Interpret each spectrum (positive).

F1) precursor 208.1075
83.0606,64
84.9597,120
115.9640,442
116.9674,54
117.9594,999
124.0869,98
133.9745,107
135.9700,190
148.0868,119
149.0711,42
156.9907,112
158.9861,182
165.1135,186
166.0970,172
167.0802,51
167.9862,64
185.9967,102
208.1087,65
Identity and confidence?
Tentative composition C10H14N3O2+. This ion alone may not settle the call. Much of the strong signal is not assigned to this ion. Eluted at 9.2 min.

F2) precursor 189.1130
64.9277,68
105.9539,46
106.9046,23
107.0602,104 (C6H7N2+)
108.0555,67 (C5H6N3+)
118.9488,23
123.9643,475
124.9678,137
146.9804,196
147.0920,61 (C9H11N2+)
147.9845,92
148.0867,601 (C8H10N3+)
149.0236,40
149.0707,60
149.0824,124 (C7H9N4+)
172.0870,223 (C10H10N3+)
173.0825,63 (C9H9N4+)
189.1138,999 (precursor)
Identity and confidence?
Composition C10H13N4+; not identified further. This scan alone may not settle the call. Estimated probability 0.98. Eluted at 9.1 min.

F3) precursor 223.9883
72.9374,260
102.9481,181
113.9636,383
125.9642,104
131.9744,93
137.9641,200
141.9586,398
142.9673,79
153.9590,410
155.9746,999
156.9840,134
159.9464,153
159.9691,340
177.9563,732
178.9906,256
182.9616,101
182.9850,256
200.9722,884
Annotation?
Reads as inorganic or metal-containing ion. Estimated probability 0.80. Eluted at 9.2 min.

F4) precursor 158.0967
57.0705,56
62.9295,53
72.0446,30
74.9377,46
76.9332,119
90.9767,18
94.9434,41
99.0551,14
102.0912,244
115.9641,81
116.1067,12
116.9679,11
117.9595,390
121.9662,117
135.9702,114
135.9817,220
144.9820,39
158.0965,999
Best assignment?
Reads as inorganic or metal-containing ion. This scan alone may not settle the call. Estimated probability 0.78. Eluted at 9.1 min.

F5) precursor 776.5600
57.0340,73 (C3H5O+)
59.0496,999 (C3H7O+)
67.0545,106 (C5H7+)
79.0544,78 (C6H7+)
81.0700,64 (C6H9+)
87.0441,79 (C4H7O2+)
89.0597,76
91.0543,65 (C7H7+)
93.0700,71 (C7H9+)
95.0855,90 (C7H11+)
101.0598,286 (C5H9O2+)
115.0753,117 (C6H11O2+)
117.0697,60 (C9H9+)
117.0910,104 (C6H13O2+)
133.0861,73
294.3137,61
385.2743,583 (C25H37O3+)
392.2915,224 (C20H43NO4P+)
What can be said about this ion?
Tentative composition C45H79NO7P+. Likely class: Glycerophospholipids. Estimated probability 0.58. Eluted at 9.2 min.

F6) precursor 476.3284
57.0705,79 (C4H9+)
86.0620,38
235.0523,370 (C12H12O3P+)
291.1140,535 (C16H20O3P+)
307.7327,37
347.1774,999 (C20H28O3P+)
348.1798,59
403.2408,380 (C24H36O3P+)
459.3037,193 (C28H44O3P+)
464.7462,41
476.3285,61 (precursor)
Which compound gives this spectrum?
[M+NH4]+ of C28H43O3P; best candidate, uncertain: bis(2,4-ditert-butylphenyl) hydrogen phosphite, CC(C)(C)c1ccc(OP(O)Oc2ccc(C(C)(C)C)cc2C(C)(C)C)c(C(C)(C)C)c1. Likely class: Benzene and substituted derivatives. Estimated probability 0.58. Eluted at 9.2 min.
Possible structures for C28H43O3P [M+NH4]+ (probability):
bis(2,4-ditert-butylphenyl) hydrogen phosphite, CC(C)(C)c1ccc(OP(O)Oc2ccc(C(C)(C)C)cc2C(C)(C)C)c(C(C)(C)C)c1, p=58%
something else, p=42%

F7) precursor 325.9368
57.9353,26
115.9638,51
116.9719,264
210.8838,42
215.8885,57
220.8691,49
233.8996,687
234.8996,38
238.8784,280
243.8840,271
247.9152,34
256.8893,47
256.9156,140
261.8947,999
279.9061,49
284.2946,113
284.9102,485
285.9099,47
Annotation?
Reads as inorganic or metal-containing ion. Estimated probability 0.80. Eluted at 9.1 min.

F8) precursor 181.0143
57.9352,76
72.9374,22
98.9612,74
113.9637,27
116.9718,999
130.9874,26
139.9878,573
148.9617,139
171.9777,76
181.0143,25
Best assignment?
Reads as inorganic or metal-containing ion. Estimated probability 0.80. Eluted at 9.2 min.

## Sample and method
MS platform: Q Exactive
This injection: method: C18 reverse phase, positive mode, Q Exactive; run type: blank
Study: ONR Primary - plasma
